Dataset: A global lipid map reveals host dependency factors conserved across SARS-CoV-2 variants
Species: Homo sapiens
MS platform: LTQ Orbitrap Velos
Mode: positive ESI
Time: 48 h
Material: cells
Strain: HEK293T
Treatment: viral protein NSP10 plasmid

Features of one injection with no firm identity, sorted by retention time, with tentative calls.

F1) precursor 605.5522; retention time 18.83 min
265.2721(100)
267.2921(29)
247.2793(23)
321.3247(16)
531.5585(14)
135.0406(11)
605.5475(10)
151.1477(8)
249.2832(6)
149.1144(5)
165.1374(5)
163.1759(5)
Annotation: Ion formula probably C39H73O4+. A better scan would help confirm this. Much of the strong signal is not assigned to this ion.

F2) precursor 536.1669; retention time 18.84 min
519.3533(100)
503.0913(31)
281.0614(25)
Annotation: Reads as siloxane background ion. A better scan would help confirm this. Confidence 0.93.

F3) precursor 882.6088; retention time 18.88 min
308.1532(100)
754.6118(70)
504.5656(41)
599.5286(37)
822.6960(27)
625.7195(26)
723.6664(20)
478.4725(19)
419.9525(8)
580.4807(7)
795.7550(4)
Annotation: Ion formula probably C45H89NO13P+. Another ion of the same compound would help confirm this.

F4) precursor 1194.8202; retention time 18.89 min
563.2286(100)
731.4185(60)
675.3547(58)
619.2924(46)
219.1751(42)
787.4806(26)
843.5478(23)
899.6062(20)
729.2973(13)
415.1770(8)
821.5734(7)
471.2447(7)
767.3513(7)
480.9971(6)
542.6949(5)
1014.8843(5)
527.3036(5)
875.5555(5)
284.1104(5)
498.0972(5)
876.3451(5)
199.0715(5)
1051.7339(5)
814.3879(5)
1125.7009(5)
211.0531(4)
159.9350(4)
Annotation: Ion formula probably C73H112NO12+. Confidence 0.35.
Annotated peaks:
  219.1751 = C15H23O+
  415.1770 = C23H27O7+
  471.2447 = C20H39O12+
  675.3547 = C40H51O9+
  731.4185 = C44H59O9+
  787.4806 = C48H67O9+
  821.5734 = C54H77O6+
  843.5478 = C55H73NO6+•
  899.6062 = C56H83O9+

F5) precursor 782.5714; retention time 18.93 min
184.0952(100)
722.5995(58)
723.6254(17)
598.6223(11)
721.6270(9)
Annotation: Ion formula probably C44H81NO8P+. A better scan would help confirm this.

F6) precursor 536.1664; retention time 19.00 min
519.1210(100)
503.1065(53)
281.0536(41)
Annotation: Reads as siloxane background ion. A better scan would help confirm this. Confidence 0.93.

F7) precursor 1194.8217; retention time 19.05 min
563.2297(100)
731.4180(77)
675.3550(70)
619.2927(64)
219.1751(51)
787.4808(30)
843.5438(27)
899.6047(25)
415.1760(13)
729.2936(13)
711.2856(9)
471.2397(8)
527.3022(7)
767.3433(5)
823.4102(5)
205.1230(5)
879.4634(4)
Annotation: Ion formula probably C73H112NO12+. Confidence 0.35.
Annotated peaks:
  205.1230 = C13H17O2+
  219.1751 = C15H23O+
  415.1760 = C23H27O7+
  471.2397 = C27H35O7+
  675.3550 = C40H51O9+
  729.2936 = C41H45O12+
  731.4180 = C44H59O9+
  787.4808 = C48H67O9+
  843.5438 = C52H75O9+
  899.6047 = C56H83O9+

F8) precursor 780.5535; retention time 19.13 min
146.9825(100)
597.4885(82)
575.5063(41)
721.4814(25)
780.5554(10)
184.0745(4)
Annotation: Likely formula C42H80NO8P ([M+Na]+, ion C42H80NNaO8P+). Likely class: Glycerophospholipids. Confidence 0.83.
Annotated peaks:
  146.9825 = C2H5NaO4P+
  575.5063 = C37H67O4+
  721.4814 = C39H71NaO8P+ loss of C3H9N
  780.5554 = C42H80NNaO8P+ (precursor)

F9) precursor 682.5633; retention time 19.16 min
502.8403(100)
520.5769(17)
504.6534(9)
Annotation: Composition C40H76NO7+; not identified further. A better scan would help confirm this. Much of the strong signal is not assigned to this ion.

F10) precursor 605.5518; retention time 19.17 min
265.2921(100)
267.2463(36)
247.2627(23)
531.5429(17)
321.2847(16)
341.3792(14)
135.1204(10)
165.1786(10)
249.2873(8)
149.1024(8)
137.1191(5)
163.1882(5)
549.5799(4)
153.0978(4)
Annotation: Ion formula probably C39H73O4+. Much of the strong signal is not assigned to this ion.

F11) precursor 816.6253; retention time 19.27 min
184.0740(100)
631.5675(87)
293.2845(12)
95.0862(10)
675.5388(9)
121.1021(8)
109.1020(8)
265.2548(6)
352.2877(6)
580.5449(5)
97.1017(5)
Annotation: Small ions: 121.1021 C9H13+, 109.1020 C8H13+, 95.0862 C7H11+. Formula: undetermined. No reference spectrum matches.

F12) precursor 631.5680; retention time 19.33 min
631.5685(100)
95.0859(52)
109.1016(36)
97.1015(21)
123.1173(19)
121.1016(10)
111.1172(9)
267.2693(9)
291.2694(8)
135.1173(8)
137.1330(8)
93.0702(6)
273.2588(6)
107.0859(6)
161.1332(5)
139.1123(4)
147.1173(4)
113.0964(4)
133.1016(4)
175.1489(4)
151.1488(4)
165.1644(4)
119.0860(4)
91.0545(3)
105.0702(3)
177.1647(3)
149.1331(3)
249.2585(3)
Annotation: Likely formula C41H76O5 ([M+H-H2O]+, ion C41H75O4+). Likely class: Glycerolipids. Confidence 0.88.
Annotated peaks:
  91.0545 = C7H7+
  93.0702 = C7H9+
  95.0859 = C7H11+
  97.1015 = C7H13+
  105.0702 = C8H9+
  107.0859 = C8H11+
  109.1016 = C8H13+
  111.1172 = C8H15+
  113.0964 = C7H13O+
  119.0860 = C9H11+
  121.1016 = C9H13+
  123.1173 = C9H15+
  133.1016 = C10H13+
  135.1173 = C10H15+
  137.1330 = C10H17+
  139.1123 = C9H15O+
  147.1173 = C11H15+
  149.1331 = C11H17+
  151.1488 = C11H19+
  161.1332 = C12H17+
  165.1644 = C12H21+
  175.1489 = C13H19+
  177.1647 = C13H21+
  249.2585 = C18H33+
  267.2693 = C18H35O+
  273.2588 = C20H33+
  291.2694 = C20H35O+
  631.5685 = C41H75O4+ (precursor)

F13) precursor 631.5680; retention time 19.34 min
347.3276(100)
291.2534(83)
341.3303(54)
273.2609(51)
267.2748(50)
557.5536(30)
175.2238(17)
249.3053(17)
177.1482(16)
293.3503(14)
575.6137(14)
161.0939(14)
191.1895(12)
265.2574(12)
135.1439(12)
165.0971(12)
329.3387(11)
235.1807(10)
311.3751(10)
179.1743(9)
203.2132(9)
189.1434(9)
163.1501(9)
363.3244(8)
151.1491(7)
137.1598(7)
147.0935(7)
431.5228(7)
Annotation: Ion formula probably C41H75O4+. Much of the strong signal is not assigned to this ion.

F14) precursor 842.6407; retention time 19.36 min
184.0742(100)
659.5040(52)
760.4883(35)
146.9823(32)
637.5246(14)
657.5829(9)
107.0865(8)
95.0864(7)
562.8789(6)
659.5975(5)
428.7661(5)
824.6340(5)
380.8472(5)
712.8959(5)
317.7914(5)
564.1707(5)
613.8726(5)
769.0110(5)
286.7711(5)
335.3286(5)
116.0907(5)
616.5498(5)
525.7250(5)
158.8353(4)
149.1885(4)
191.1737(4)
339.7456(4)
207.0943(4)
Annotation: Small ions: 107.0865 C8H11+, 95.0864 C7H11+. Formula: undetermined. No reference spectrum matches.

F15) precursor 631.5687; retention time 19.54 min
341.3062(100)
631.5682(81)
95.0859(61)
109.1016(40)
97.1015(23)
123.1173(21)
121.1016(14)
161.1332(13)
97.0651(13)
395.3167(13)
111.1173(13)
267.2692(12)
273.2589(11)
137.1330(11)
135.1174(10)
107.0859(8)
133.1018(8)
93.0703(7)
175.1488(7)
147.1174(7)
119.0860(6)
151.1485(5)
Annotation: Likely formula C41H76O5 ([M+H-H2O]+, ion C41H75O4+). Likely class: Glycerolipids. Confidence 0.91.
Annotated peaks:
  93.0703 = C7H9+
  95.0859 = C7H11+
  97.0651 = C6H9O+
  97.1015 = C7H13+
  107.0859 = C8H11+
  109.1016 = C8H13+
  111.1173 = C8H15+
  119.0860 = C9H11+
  121.1016 = C9H13+
  123.1173 = C9H15+
  133.1018 = C10H13+
  135.1174 = C10H15+
  137.1330 = C10H17+
  147.1174 = C11H15+
  151.1485 = C11H19+
  161.1332 = C12H17+
  175.1488 = C13H19+
  267.2692 = C18H35O+
  273.2589 = C20H33+
  341.3062 = C21H41O3+
  395.3167 = C24H43O4+
  631.5682 = C41H75O4+ (precursor)

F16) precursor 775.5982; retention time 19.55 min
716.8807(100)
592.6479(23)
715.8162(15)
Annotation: Ion formula probably C42H84N2O8P+. Much of the strong signal is not assigned to this ion.

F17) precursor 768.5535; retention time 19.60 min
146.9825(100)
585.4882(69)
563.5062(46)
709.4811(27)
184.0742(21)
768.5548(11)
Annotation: Likely formula C41H80NO8P ([M+Na]+, ion C41H80NNaO8P+). Likely class: Glycerophospholipids. Confidence 0.74.
Annotated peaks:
  146.9825 = C2H5NaO4P+
  563.5062 = C36H67O4+
  709.4811 = C38H71NaO8P+ loss of C3H9N
  768.5548 = C41H80NNaO8P+ (precursor)

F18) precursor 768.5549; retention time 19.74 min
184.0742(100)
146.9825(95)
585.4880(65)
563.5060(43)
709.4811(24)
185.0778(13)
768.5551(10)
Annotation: Ion formula probably C41H80NNaO8P+. Likely class: Glycerophospholipids. Confidence 0.74.
Annotated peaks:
  146.9825 = C2H5NaO4P+
  563.5060 = C36H67O4+
  709.4811 = C38H71NaO8P+ loss of C3H9N
  768.5551 = C41H80NNaO8P+ (precursor)

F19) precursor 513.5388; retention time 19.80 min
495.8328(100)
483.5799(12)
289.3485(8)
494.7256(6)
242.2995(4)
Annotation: Reads as inorganic or metal-containing ion. A better scan would help confirm this. Confidence 0.78.
